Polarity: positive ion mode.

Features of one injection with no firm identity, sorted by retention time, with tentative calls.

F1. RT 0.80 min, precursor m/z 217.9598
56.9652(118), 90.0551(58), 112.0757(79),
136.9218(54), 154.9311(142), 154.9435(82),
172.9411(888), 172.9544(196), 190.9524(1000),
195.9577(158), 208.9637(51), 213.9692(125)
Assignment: Likely inorganic or metal-containing ion. (p = 0.80)

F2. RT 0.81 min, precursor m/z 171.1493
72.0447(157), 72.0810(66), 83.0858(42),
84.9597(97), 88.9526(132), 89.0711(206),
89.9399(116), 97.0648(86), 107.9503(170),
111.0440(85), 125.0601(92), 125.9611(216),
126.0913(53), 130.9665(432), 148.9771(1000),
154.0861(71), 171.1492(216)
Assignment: Main product ions: 97.0648 C6H9O+, 89.0711 C3H9N2O+, 72.0447 C3H6NO+. Ion formula probably C9H19N2O+. Some main peaks are unassigned, so the spectrum may be mixed.

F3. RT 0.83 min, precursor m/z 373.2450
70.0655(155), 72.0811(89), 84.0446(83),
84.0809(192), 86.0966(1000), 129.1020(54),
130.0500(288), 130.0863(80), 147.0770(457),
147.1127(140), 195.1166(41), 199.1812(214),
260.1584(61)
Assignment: Assigned ions: 147.0770 C5H11N2O3+, 86.0966 C5H12N+. [M+H]+ of C17H32N4O5; a weak lead is Ile-Ile-Gln, CCC(C)C(N)C(=O)NC(C(=O)NC(CCC(N)=O)C(=O)O)C(C)CC or something close to it. (p = 0.52).
Possible structures for C17H32N4O5 [M+H]+ (probability): Ile-Ile-Gln, CCC(C)C(N)C(=O)NC(C(=O)NC(CCC(N)=O)C(=O)O)C(C)CC 0.17; Ile-Leu-Gln, CCC(C)C(N)C(=O)NC(CC(C)C)C(=O)NC(CCC(N)=O)C(=O)O 0.05; Leu-Ile-Gln, CCC(C)C(NC(=O)C(N)CC(C)C)C(=O)NC(CCC(N)=O)C(=O)O 0.04; Leu-Leu-Gln, CC(C)CC(N)C(=O)NC(CC(C)C)C(=O)NC(CCC(N)=O)C(=O)O 0.04; none of these 0.70

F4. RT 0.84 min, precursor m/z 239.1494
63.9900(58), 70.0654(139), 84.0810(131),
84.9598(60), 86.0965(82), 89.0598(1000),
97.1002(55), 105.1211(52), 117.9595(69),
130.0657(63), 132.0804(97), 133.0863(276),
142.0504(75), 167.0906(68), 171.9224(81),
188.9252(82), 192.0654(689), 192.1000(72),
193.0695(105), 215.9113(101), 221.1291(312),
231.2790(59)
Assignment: By mass alone: 133.0863 C6H13O3+, 89.0598 C4H9O2+, 70.0654 C4H8N+. Often a marker: 133.0863 (polyethylene glycol unit), 89.0598 (polyethylene glycol unit); isomers are possible. No formula scored well. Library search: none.

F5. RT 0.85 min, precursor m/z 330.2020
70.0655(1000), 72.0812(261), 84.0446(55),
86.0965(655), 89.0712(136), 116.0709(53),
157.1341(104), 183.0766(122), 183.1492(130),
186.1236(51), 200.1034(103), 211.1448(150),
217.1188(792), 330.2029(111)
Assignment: Assigned ions: 217.1188 C9H17N2O4+, 211.1448 C11H19N2O2+, 89.0712 C3H9N2O+, 86.0965 C5H12N+, 72.0812 C4H10N+, 70.0655 C4H8N+. Ion C15H28N3O5+, likely [M+H]+ of C15H27N3O5; structure open. (p = 0.72).
Possible structures for C15H27N3O5 [M+H]+ (probability): Ile-Pro-Thr, CCC(C)C(N)C(=O)N1CCCC1C(=O)NC(C(=O)O)C(C)O 0.07; Leu-Pro-Thr, CC(C)CC(N)C(=O)N1CCCC1C(=O)NC(C(=O)O)C(C)O 0.03; none of these 0.90

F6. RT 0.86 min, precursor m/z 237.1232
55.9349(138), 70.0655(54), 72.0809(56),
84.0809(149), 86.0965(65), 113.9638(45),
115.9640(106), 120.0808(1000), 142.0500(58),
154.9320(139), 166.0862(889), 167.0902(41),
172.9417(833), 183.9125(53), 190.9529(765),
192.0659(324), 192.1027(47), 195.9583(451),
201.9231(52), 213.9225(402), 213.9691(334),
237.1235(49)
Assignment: Mass differences fit C2H7N to 192.0659. Assigned ions: 192.0659 C10H10NO3+, 166.0862 C9H12NO2+, 142.0500 C6H8NO3+, 120.0808 C8H10N+, 86.0965 C5H12N+, 84.0809 C5H10N+. Ion C12H17N2O3+, likely [M+H]+ of C12H16N2O3; structure open. Some main peaks are unassigned, so the spectrum may be mixed.

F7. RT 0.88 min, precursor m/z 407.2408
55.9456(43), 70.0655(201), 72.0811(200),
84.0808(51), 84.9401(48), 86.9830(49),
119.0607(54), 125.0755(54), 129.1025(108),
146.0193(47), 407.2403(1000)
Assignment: By mass alone: 129.1025 C6H13N2O+, 72.0811 C4H10N+, 70.0655 C4H8N+. Often a marker: 70.0655 (proline immonium); isomers are possible. No formula scored well. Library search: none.

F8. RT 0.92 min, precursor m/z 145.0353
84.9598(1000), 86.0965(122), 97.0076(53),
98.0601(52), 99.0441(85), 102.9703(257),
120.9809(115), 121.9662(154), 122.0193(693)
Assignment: By mass alone: 99.0441 C5H7O2+. No formula scored well. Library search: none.

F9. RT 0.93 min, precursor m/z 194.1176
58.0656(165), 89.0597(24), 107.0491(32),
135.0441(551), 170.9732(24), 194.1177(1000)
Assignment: Mass differences fit C3H9N to 135.0441. Tentatively (4-carboxyphenyl)methyl-trimethylazanium, C[N+](C)(C)Cc1ccc(C(=O)O)cc1 (C11H16NO2, [M]+). (p = 0.56).
Possible structures for C11H16NO2 [M]+ (probability): (4-carboxyphenyl)methyl-trimethylazanium, C[N+](C)(C)Cc1ccc(C(=O)O)cc1 0.56; (3-carboxyphenyl)methyl-trimethylazanium, C[N+](C)(C)Cc1cccc(C(=O)O)c1 0.06; none of these 0.38

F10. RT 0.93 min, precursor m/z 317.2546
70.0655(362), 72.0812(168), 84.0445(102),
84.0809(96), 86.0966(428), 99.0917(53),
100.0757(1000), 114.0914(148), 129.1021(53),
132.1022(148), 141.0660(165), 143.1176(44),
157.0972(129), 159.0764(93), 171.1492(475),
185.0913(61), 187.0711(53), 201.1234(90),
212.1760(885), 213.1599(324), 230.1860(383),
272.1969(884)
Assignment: Mass differences fit C2H7N to 272.1969. Ion formula probably C15H33N4O3+. This ion alone may not settle the call. (p = 0.69)

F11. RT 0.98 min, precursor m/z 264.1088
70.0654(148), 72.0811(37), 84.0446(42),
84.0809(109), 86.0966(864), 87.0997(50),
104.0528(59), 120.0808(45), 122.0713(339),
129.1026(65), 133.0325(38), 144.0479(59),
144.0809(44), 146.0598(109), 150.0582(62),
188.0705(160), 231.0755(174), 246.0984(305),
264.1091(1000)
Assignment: Mass differences fit H2O to 246.0984. Formula candidates: C11H14N5O3+ (score 0.64, explains 80%). Top candidate: [M+H]+ of C11H13N5O3. Assuming C11H14N5O3+: peaks explained: 246.0984 C11H12N5O2+, 122.0713 C6H8N3+, 70.0654 C4H8N+. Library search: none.

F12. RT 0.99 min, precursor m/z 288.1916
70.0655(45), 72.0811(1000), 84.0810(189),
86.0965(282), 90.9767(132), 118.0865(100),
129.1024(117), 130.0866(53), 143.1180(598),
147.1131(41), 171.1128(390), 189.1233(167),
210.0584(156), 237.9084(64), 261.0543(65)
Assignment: Assigned ions: 143.1180 C7H15N2O+, 72.0811 C4H10N+. [M+H]+ of C13H25N3O4; a weak lead is Val-Ala-Val, CC(NC(=O)C(N)C(C)C)C(=O)NC(C(=O)O)C(C)C or something close to it. (p = 0.51).
Possible structures for C13H25N3O4 [M+H]+ (probability): Val-Ala-Val, CC(NC(=O)C(N)C(C)C)C(=O)NC(C(=O)O)C(C)C 0.51; none of these 0.49

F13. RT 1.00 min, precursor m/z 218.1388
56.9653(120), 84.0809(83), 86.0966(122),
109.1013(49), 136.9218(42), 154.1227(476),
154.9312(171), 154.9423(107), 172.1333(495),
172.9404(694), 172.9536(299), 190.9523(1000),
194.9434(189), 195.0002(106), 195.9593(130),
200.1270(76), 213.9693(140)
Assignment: Mass differences fit CH2O2 to 172.1333, CH2O2 + H2O to 154.1227, C5H8O4 to 86.0966. Peaks explained: 172.1333 C9H18NO2+, 154.1227 C9H16NO+, 109.1013 C8H13+, 86.0966 C5H12N+, 84.0809 C5H10N+. The ion is C10H20NO4+. Some main peaks are unassigned, so the spectrum may be mixed.

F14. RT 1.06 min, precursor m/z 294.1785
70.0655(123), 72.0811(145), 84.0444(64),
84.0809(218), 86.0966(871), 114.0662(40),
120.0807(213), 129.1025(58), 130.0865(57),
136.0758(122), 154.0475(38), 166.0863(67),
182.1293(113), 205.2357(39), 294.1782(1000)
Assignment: Ion formula probably C13H25N3NaO3+. This ion alone may not settle the call. (p = 0.72)

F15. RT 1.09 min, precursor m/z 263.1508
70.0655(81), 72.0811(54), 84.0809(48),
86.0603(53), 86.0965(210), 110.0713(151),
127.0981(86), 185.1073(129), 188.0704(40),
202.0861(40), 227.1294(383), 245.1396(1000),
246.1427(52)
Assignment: Mass differences fit H2O to 245.1396, 2 H2O to 227.1294. Formula candidates: C13H19N4O2+ (score 0.72, explains 88%). Top candidate: [M+H]+ of C13H18N4O2. Assuming C13H19N4O2+: main product ions: 245.1396 C13H17N4O+, 227.1294 C13H15N4+. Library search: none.
